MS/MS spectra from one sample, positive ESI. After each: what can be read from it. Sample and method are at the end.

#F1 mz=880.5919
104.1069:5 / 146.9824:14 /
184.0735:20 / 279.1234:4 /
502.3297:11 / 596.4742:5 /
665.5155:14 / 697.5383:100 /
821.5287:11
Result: Tentatively the lipid PI 36:2 (C45H83O13P, [M+NH4]+). This scan alone may not settle the call. (p = 0.65). Eluted at 1024 s.
Peak assignments: 665.5155: C43H69O5+ | 596.4742: C31H66NO9+ | 502.3297: C26H49NO6P+ | 279.1234: C15H19O5+ | 184.0735: C5H15NO4P+

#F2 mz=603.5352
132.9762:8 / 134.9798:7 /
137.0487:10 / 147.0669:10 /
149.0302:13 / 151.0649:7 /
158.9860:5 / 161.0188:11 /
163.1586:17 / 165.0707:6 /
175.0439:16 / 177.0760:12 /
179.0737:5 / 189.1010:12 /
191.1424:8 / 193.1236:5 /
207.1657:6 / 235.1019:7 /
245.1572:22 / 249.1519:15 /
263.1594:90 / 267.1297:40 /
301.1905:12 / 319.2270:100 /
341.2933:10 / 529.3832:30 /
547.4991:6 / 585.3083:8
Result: Ion formula probably C39H71O4+. Eluted at 1027 s.

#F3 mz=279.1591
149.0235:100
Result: Likely formula C16H22O4 ([M+H]+, ion C16H23O4+). (p = 0.85). Eluted at 1031 s.
Peak assignments: 149.0235: C8H5O3+
Ranked candidates for C16H22O4 [M+H]+: Dibutyl phthalate, CCCCOC(=O)c1ccccc1C(=O)OCCCC 27% | Diisobutyl phthalate, CC(C)COC(=O)c1ccccc1C(=O)OCC(C)C 5% | Octyl hydrogen phthalate, CCCCCCCCOC(=O)c1ccccc1C(=O)O 5% | not listed 63%

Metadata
Organism: Homo sapiens
Instrument: LTQ Velos ETD
Study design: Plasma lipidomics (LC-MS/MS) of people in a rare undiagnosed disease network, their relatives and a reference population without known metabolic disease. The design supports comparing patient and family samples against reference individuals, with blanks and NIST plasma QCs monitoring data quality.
Material: blood plasma
Method: LC-MS/MS lipidomics positive mode
Clinical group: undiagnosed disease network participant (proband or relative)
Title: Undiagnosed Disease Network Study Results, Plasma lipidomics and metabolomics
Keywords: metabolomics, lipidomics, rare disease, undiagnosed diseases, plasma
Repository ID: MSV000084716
